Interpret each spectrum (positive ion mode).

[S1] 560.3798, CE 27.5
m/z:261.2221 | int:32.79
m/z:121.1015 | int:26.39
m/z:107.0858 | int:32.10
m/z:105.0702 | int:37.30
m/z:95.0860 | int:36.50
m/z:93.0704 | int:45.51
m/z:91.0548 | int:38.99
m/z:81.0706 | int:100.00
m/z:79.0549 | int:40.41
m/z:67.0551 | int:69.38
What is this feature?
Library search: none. Formula: undetermined. Fragments with one fitting formula: 121.1015 C9H13+, 107.0858 C8H11+, 105.0702 C8H9+, 95.0860 C7H11+, 93.0704 C7H9+, 91.0548 C7H7+. Possible markers: 91.0548 (benzyl or tropylium).

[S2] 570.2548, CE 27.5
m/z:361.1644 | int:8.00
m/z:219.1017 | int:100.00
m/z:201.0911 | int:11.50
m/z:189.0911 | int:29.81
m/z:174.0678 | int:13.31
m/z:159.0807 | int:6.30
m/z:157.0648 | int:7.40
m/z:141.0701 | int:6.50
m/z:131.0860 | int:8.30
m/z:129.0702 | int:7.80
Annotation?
Tentatively COc1cc2c(cc1O)C(c1cc(OC)c(O)c(OC)c1)C(CO)C(COC1OC(CO)C(O)C(O)C1O)C2 or a related isomer (C27H36O12, [M+NH4]+). Class: Lignan glycosides.
Peaks:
  129.0702: C10H9+
  131.0860: C10H11+
  141.0701: C11H9+
  157.0648: C11H9O+
  159.0807: C11H11O+
  174.0678: C11H10O2+•
  189.0911: C12H13O2+
  201.0911: C13H13O2+
  219.1017: C13H15O3+
  361.1644: C20H25O6+
Ranked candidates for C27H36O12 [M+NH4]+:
  5'-Methoxyisolariciresinol 3alpha-O-beta-glucopyranoside, COc1cc2c(cc1O)C(c1cc(OC)c(O)c(OC)c1)C(COC1OC(CO)C(O)C(O)C1O)C(CO)C2 7%
  COc1cc2c(cc1O)C(c1cc(OC)c(O)c(OC)c1)C(CO)C(COC1OC(CO)C(O)C(O)C1O)C2 6%
  other 87%

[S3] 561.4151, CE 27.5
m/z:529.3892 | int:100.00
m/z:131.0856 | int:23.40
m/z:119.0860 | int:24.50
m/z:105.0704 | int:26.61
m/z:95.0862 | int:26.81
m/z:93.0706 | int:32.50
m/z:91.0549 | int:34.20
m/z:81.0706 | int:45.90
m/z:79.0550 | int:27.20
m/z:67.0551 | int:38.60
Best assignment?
Tentative composition C34H57O6+.
Peaks:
  67.0551: C5H7+
  79.0550: C6H7+
  81.0706: C6H9+
  91.0549: C7H7+
  93.0706: C7H9+
  95.0862: C7H11+
  105.0704: C8H9+
  119.0860: C9H11+
  131.0856: C10H11+
  529.3892: C33H53O5+

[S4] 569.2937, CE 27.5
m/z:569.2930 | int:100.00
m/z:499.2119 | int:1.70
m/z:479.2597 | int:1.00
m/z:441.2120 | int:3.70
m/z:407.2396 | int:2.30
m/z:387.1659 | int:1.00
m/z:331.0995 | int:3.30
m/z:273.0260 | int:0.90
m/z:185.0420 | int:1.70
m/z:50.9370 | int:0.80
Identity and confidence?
C27H46NaO11+; most likely C27H46O11 as [M+Na]+. No structure assigned.
Peaks:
  185.0420: C6H10NaO5+
  331.0995: C12H20NaO9+
  387.1659: C18H27O9+
  441.2120: C22H33O9+
  569.2930: precursor

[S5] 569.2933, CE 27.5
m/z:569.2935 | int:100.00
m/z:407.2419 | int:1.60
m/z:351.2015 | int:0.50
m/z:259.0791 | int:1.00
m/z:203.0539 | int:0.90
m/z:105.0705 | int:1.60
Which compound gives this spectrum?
Tentative composition C27H46NaO11+.
Peaks:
  105.0705: C8H9+
  203.0539: C6H12NaO6+
  259.0791: C9H16NaO7+
  351.2015: C16H31O8+
  407.2419: C21H36NaO6+
  569.2935: precursor

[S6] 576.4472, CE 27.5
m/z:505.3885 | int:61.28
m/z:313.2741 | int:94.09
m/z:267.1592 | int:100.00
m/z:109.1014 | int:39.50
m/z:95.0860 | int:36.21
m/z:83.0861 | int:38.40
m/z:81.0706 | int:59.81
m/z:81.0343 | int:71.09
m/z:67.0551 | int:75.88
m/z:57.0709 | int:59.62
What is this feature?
Tentative composition C31H62NO8+.
Peaks:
  57.0709: C4H9+
  67.0551: C5H7+
  81.0343: C5H5O+
  81.0706: C6H9+
  83.0861: C6H11+
  95.0860: C7H11+
  109.1014: C8H13+
  267.1592: C15H23O4+
  313.2741: C19H37O3+
  505.3885: C31H53O5+

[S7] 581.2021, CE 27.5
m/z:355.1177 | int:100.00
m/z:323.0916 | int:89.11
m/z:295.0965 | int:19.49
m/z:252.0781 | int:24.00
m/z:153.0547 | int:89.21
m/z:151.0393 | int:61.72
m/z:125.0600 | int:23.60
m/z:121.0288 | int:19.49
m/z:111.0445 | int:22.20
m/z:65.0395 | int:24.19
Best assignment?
Tentative composition C31H33O11+.
Peaks:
  65.0395: C5H5+
  111.0445: C6H7O2+
  121.0288: C7H5O2+
  125.0600: C7H9O2+
  151.0393: C8H7O3+
  153.0547: C8H9O3+
  252.0781: C16H12O3+•
  295.0965: C18H15O4+
  323.0916: C19H15O5+
  355.1177: C20H19O6+

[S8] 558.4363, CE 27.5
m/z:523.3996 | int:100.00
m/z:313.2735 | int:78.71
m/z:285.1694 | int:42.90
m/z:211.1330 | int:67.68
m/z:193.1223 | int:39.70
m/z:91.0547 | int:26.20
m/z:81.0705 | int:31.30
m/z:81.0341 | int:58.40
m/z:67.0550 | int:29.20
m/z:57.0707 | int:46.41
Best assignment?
Tentative composition C31H60NO7+.
Peaks:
  57.0707: C4H9+
  67.0550: C5H7+
  81.0341: C5H5O+
  81.0705: C6H9+
  91.0547: C7H7+
  193.1223: C12H17O2+
  211.1330: C12H19O3+
  285.1694: C15H25O5+
  313.2735: C19H37O3+
  523.3996: C31H55O6+

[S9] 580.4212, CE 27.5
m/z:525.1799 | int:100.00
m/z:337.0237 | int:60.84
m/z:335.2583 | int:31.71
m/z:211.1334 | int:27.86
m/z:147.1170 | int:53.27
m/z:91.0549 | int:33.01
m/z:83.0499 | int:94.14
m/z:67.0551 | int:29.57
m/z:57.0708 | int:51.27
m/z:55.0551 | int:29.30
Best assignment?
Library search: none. Formula: undetermined. Fragments with one fitting formula: 147.1170 C11H15+.

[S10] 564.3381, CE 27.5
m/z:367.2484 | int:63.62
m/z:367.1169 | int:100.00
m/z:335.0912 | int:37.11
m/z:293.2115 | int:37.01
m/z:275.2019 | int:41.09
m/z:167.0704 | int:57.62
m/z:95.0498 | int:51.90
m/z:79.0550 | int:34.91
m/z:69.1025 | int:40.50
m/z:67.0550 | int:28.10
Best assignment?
Tentative composition C27H50NO11+.
Peaks:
  67.0550: C5H7+
  79.0550: C6H7+
  95.0498: C6H7O+
  167.0704: C9H11O3+
  275.2019: C18H27O2+
  293.2115: C18H29O3+
  367.2484: C21H35O5+

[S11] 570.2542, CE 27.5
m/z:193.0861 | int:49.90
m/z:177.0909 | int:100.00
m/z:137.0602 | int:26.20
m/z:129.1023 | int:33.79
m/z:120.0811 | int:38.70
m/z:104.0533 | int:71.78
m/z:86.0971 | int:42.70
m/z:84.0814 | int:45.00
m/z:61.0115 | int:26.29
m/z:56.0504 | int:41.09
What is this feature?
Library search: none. Formula: undetermined. Fragments with one fitting formula: 137.0602 C8H9O2+, 129.1023 C6H13N2O+, 120.0811 C8H10N+. Possible markers: 120.0811 (phenylalanine immonium).

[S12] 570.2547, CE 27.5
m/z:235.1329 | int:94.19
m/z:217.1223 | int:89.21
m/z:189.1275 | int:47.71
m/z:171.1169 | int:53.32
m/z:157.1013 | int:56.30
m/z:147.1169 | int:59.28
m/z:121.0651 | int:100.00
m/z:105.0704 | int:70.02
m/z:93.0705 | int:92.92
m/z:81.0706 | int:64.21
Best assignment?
Tentative composition C27H40NO12+.
Peaks:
  81.0706: C6H9+
  93.0705: C7H9+
  105.0704: C8H9+
  121.0651: C8H9O+
  147.1169: C11H15+
  157.1013: C12H13+
  171.1169: C13H15+
  189.1275: C13H17O+
  217.1223: C14H17O2+
  235.1329: C14H19O3+

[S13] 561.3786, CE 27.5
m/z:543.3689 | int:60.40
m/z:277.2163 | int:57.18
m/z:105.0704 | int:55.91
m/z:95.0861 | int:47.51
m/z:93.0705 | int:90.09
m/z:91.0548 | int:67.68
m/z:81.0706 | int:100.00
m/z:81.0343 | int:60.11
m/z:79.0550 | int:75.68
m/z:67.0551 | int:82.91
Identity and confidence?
C33H53O7+; most likely C33H52O7 as [M+H]+. No structure assigned.
Peaks:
  67.0551: C5H7+
  79.0550: C6H7+
  81.0343: C5H5O+
  81.0706: C6H9+
  91.0548: C7H7+
  93.0705: C7H9+
  95.0861: C7H11+
  105.0704: C8H9+
  277.2163: C18H29O2+
  543.3689: C33H51O6+

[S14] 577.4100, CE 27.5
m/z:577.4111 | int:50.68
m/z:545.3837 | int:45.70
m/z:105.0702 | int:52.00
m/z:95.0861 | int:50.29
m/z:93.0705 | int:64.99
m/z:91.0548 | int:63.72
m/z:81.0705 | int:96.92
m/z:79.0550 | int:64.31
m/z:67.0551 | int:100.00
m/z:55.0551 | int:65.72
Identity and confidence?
C34H57O7+; most likely C34H56O7 as [M+H]+. No structure assigned.
Peaks:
  55.0551: C4H7+
  67.0551: C5H7+
  79.0550: C6H7+
  81.0705: C6H9+
  91.0548: C7H7+
  93.0705: C7H9+
  95.0861: C7H11+
  105.0702: C8H9+
  545.3837: C33H53O6+
  577.4111: precursor

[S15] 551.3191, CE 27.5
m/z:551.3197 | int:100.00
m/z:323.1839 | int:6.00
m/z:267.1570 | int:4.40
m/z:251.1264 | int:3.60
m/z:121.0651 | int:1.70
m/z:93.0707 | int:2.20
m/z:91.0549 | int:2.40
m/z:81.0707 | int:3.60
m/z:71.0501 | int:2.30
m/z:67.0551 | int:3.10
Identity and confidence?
Tentative composition C28H48NaO9+.
Peaks:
  67.0551: C5H7+
  71.0501: C4H7O+
  81.0707: C6H9+
  91.0549: C7H7+
  93.0707: C7H9+
  121.0651: C8H9O+
  251.1264: C12H20NaO4+
  267.1570: C13H24NaO4+
  323.1839: C16H28NaO5+
  551.3197: precursor

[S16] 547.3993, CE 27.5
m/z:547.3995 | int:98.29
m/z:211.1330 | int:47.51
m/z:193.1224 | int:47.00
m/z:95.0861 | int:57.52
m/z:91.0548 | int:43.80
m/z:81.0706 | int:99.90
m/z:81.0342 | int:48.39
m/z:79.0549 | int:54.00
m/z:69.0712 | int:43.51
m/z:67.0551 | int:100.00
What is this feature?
Tentative composition C33H55O6+.
Peaks:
  67.0551: C5H7+
  79.0549: C6H7+
  81.0342: C5H5O+
  81.0706: C6H9+
  91.0548: C7H7+
  95.0861: C7H11+
  193.1224: C12H17O2+
  211.1330: C12H19O3+
  547.3995: precursor

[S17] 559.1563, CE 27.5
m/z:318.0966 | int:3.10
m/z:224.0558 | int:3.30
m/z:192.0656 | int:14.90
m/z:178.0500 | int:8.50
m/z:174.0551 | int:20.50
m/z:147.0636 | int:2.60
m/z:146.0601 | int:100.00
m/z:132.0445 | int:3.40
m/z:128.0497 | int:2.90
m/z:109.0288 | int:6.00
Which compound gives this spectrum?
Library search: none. Tentative formulas, best first: C26H27N2O12+ (score 0.49, explains 88%). Fragments with one fitting formula: 109.0288 C6H5O2+.

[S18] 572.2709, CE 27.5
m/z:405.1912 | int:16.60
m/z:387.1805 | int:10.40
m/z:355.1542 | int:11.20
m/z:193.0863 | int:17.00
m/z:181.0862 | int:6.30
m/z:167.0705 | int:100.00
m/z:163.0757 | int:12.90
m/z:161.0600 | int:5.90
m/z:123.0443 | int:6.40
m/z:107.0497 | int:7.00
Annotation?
Tentatively Ssioriside, COc1cc(CC(CO)C(COC2OCC(O)C(O)C2O)Cc2cc(OC)c(O)c(OC)c2)cc(OC)c1O or a related isomer (C27H38O12, [M+NH4]+). Class: Lignan glycosides.
Peaks:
  107.0497: C7H7O+
  123.0443: C7H7O2+
  161.0600: C10H9O2+
  163.0757: C10H11O2+
  167.0705: C9H11O3+
  181.0862: C10H13O3+
  193.0863: C11H13O3+
  405.1912: C22H29O7+
Ranked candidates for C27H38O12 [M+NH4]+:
  Ssioriside, COc1cc(CC(CO)C(COC2OCC(O)C(O)C2O)Cc2cc(OC)c(O)c(OC)c2)cc(OC)c1O 68%
  other 32%

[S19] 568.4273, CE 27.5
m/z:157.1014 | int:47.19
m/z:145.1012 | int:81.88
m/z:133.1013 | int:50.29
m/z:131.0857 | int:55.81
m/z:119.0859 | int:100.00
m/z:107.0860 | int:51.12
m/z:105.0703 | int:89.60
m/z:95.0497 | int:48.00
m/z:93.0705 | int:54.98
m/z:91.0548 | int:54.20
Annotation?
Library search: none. Formula: undetermined. Fragments with one fitting formula: 157.1014 C12H13+, 145.1012 C11H13+, 133.1013 C10H13+, 131.0857 C10H11+, 119.0859 C9H11+, 107.0860 C8H11+, 105.0703 C8H9+, 95.0497 C6H7O+, 93.0705 C7H9+, 91.0548 C7H7+. Possible markers: 91.0548 (benzyl or tropylium).

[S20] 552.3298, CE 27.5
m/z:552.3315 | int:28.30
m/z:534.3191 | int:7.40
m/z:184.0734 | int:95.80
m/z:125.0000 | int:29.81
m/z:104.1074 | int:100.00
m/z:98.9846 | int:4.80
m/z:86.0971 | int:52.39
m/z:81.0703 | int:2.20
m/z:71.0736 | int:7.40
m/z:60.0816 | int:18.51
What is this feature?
A weak lead: LPC 18:2;O2, C26H50NO9P, [M+H]+.
Peaks:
  60.0816: C3H10N+
  86.0971: C5H12N+
  98.9846: H4O4P+
  104.1074: C5H14NO+
  125.0000: C2H6O4P+
  184.0734: C5H15NO4P+
  534.3191: C26H49NO8P+
  552.3315: precursor

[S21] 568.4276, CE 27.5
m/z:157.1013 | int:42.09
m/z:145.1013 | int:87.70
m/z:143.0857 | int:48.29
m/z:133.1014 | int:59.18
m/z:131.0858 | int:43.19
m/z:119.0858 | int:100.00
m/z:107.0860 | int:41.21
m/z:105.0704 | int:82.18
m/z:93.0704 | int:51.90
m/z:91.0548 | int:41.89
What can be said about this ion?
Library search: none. Formula: undetermined. Fragments with one fitting formula: 157.1013 C12H13+, 145.1013 C11H13+, 143.0857 C11H11+, 133.1014 C10H13+, 131.0858 C10H11+, 119.0858 C9H11+, 107.0860 C8H11+, 105.0704 C8H9+, 93.0704 C7H9+, 91.0548 C7H7+. Possible markers: 91.0548 (benzyl or tropylium).

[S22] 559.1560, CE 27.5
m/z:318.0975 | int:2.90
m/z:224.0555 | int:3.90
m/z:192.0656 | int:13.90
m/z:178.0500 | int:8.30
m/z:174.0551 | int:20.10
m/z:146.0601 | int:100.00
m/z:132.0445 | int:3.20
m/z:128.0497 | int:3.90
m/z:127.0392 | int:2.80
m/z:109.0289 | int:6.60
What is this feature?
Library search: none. Tentative formulas, best first: C26H27N2O12+ (score 0.60, explains 93%). If C26H27N2O12+: fragment formulas: 192.0656 C10H10NO3+, 178.0500 C9H8NO3+, 174.0551 C10H8NO2+, 146.0601 C9H8NO+, 109.0289 C6H5O2+.

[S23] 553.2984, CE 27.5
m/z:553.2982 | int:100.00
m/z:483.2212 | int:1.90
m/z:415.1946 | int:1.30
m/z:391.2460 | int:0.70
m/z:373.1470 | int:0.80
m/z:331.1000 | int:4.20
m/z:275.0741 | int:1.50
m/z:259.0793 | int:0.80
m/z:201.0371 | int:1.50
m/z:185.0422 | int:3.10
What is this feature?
A weak lead: MGMG 18:3;O, C27H46O10, [M+Na]+.
Peaks:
  185.0422: C6H10NaO5+
  201.0371: C6H10NaO6+
  259.0793: C9H16NaO7+
  275.0741: C9H16NaO8+
  331.1000: C12H20NaO9+
  373.1470: C15H26NaO9+
  391.2460: C21H36NaO5+
  415.1946: C18H32NaO9+
  483.2212: C22H36NaO10+
  553.2982: precursor

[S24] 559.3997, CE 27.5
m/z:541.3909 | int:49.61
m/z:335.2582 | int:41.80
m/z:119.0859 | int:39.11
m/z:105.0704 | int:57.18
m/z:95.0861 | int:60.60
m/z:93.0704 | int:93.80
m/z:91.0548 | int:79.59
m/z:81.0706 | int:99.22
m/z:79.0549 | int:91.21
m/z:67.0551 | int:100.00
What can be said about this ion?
Tentative composition C34H55O6+.
Peaks:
  67.0551: C5H7+
  79.0549: C6H7+
  81.0706: C6H9+
  91.0548: C7H7+
  93.0704: C7H9+
  95.0861: C7H11+
  105.0704: C8H9+
  119.0859: C9H11+
  335.2582: C21H35O3+
  541.3909: C34H53O5+

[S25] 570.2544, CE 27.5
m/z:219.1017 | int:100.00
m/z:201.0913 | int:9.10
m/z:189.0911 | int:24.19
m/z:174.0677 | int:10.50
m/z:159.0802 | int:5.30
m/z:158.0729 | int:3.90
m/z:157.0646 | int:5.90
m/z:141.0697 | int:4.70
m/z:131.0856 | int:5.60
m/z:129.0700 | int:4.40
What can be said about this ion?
Tentatively 5'-Methoxyisolariciresinol 3alpha-O-beta-glucopyranoside, COc1cc2c(cc1O)C(c1cc(OC)c(O)c(OC)c1)C(COC1OC(CO)C(O)C(O)C1O)C(CO)C2 or a related isomer (C27H36O12, [M+NH4]+). Class: Lignan glycosides.
Peaks:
  129.0700: C10H9+
  131.0856: C10H11+
  141.0697: C11H9+
  157.0646: C11H9O+
  159.0802: C11H11O+
  174.0677: C11H10O2+•
  189.0911: C12H13O2+
  201.0913: C13H13O2+
  219.1017: C13H15O3+
Ranked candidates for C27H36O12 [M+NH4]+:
  5'-Methoxyisolariciresinol 3alpha-O-beta-glucopyranoside, COc1cc2c(cc1O)C(c1cc(OC)c(O)c(OC)c1)C(COC1OC(CO)C(O)C(O)C1O)C(CO)C2 17%
  Lyoniside, COc1cc(C2c3c(cc(OC)c(O)c3OC)CC(CO)C2COC2OCC(O)C(O)C2O)cc(OC)c1O 13%
  other 70%

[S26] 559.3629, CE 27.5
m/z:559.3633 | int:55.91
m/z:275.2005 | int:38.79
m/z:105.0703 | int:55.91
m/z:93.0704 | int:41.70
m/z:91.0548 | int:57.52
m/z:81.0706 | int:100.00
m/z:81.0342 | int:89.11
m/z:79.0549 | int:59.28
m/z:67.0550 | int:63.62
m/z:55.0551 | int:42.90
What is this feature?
Tentative composition C33H51O7+.
Peaks:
  55.0551: C4H7+
  67.0550: C5H7+
  79.0549: C6H7+
  81.0342: C5H5O+
  81.0706: C6H9+
  91.0548: C7H7+
  93.0704: C7H9+
  105.0703: C8H9+
  275.2005: C18H27O2+
  559.3633: precursor

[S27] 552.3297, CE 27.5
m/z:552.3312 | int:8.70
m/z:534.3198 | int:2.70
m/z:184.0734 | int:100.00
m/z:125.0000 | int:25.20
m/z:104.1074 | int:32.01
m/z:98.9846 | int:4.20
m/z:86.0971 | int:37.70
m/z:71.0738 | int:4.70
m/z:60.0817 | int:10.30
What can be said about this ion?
A weak lead: LPC 18:2;O2, C26H50NO9P, [M+H]+.
Peaks:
  60.0817: C3H10N+
  86.0971: C5H12N+
  98.9846: H4O4P+
  104.1074: C5H14NO+
  125.0000: C2H6O4P+
  184.0734: C5H15NO4P+
  552.3312: precursor

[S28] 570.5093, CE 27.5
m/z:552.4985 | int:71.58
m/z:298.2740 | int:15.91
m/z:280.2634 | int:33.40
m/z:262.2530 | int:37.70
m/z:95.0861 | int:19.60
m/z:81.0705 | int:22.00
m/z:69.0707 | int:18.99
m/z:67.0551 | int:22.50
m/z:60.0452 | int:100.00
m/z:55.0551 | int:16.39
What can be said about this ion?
C34H68NO5+; most likely C34H67NO5 as [M+H]+. No structure assigned.
Peaks:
  55.0551: C4H7+
  60.0452: C2H6NO+
  67.0551: C5H7+
  69.0707: C5H9+
  81.0705: C6H9+
  95.0861: C7H11+
  262.2530: C18H32N+
  280.2634: C18H34NO+
  298.2740: C18H36NO2+
  552.4985: C34H66NO4+

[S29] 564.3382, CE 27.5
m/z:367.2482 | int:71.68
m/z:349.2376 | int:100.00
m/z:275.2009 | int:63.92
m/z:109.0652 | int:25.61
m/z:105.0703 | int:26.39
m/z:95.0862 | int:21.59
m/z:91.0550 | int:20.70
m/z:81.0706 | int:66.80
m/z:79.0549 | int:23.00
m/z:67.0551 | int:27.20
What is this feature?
Ion formula C27H50NO11+; adduct and structure open.
Peaks:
  67.0551: C5H7+
  79.0549: C6H7+
  81.0706: C6H9+
  91.0550: C7H7+
  95.0862: C7H11+
  105.0703: C8H9+
  109.0652: C7H9O+
  275.2009: C18H27O2+
  367.2482: C21H35O5+

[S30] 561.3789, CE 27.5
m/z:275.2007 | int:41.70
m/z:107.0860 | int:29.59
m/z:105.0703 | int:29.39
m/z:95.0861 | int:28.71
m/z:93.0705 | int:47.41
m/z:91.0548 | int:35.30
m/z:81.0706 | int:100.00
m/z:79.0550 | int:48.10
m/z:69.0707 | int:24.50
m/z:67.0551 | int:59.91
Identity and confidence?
C33H53O7+; most likely C33H52O7 as [M+H]+. No structure assigned.
Peaks:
  67.0551: C5H7+
  69.0707: C5H9+
  79.0550: C6H7+
  81.0706: C6H9+
  91.0548: C7H7+
  93.0705: C7H9+
  95.0861: C7H11+
  105.0703: C8H9+
  107.0860: C8H11+
  275.2007: C18H27O2+

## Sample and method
Organism listed for the study: Persicaria chinensis
Acquired on: Q Exactive
Project: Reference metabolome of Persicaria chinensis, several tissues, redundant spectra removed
